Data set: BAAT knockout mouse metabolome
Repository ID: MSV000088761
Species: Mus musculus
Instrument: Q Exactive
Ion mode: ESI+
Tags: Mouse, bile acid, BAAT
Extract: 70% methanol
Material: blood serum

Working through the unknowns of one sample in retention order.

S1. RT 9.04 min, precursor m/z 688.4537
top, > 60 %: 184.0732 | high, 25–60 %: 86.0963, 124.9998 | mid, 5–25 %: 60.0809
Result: Tentative composition C36H67NO9P+. Likely class: Glycerophospholipids.
Peak assignments: 124.9998 C2H6O4P+ | 86.0963 C5H12N+ | 60.0809 C3H10N+

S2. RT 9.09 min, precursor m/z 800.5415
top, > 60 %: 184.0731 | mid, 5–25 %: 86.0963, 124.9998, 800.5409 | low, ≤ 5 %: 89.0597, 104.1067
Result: C43H79NO10P+; most likely C43H78NO10P as [M+H]+. No structure assigned. Likely class: Glycerophospholipids.
Peak assignments: 800.5409 precursor | 124.9998 C2H6O4P+ | 104.1067 C5H14NO+ | 86.0963 C5H12N+

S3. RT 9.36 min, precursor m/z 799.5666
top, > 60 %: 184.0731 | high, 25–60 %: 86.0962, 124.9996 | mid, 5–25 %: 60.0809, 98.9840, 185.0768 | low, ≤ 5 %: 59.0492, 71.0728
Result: Tentatively the lipid PC 36:4;O (C44H80NO9P, [M+H]+). The selected precursor is its M+1 isotope peak.

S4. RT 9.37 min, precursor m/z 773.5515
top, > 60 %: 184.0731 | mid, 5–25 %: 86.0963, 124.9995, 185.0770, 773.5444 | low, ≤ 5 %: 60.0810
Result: Probably PC 34:3;O, C42H78NO9P, as [M+H]+. The selected precursor is its M+1 isotope peak.

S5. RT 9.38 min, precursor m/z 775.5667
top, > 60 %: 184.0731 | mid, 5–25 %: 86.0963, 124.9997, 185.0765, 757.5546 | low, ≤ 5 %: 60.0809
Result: C42H81NO9P+; most likely C42H80NO9P as [M+H]+. No structure assigned. Likely class: Glycerophospholipids. The selected precursor is its M+1 isotope peak.

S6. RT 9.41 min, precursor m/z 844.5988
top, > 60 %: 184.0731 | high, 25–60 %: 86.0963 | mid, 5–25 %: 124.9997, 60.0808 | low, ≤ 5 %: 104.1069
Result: Small ions: 86.0963 C5H12N+, 60.0808 C3H10N+.

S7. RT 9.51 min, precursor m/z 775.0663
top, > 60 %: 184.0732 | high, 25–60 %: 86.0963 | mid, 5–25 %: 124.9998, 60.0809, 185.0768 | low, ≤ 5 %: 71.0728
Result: Small ions: 86.0963 C5H12N+, 60.0809 C3H10N+.

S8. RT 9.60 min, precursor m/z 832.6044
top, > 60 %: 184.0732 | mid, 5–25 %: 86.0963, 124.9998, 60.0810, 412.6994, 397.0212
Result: Small ions: 86.0963 C5H12N+, 60.0810 C3H10N+.

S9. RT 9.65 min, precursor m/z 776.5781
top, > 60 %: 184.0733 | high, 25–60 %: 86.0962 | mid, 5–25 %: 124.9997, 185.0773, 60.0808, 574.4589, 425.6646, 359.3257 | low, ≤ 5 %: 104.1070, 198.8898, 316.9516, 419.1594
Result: C42H83NO9P+; most likely C42H82NO9P as [M+H]+. No structure assigned. Likely class: Glycerophospholipids.
Peak assignments: 574.4589 C32H65NO5P+ | 124.9997 C2H6O4P+ | 104.1070 C5H14NO+ | 86.0962 C5H12N+ | 60.0808 C3H10N+

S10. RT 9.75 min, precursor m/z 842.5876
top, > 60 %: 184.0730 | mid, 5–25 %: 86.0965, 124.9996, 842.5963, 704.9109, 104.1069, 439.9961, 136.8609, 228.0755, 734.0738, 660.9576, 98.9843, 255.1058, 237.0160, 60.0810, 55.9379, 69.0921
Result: Tentatively the lipid PC 38:4;O2 (C46H84NO10P, [M+H]+).
Peak assignments: 842.5963 precursor | 237.0160 C7H10O7P+ | 124.9996 C2H6O4P+ | 104.1069 C5H14NO+ | 98.9843 H4O4P+ | 86.0965 C5H12N+ | 60.0810 C3H10N+

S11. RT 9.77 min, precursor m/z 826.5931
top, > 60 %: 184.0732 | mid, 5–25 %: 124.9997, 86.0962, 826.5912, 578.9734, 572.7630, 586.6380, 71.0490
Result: C46H85NO9P+; most likely C46H84NO9P as [M+H]+. No structure assigned. Likely class: Glycerophospholipids.
Peak assignments: 826.5912 precursor | 124.9997 C2H6O4P+ | 86.0962 C5H12N+ | 71.0490 C4H7O+
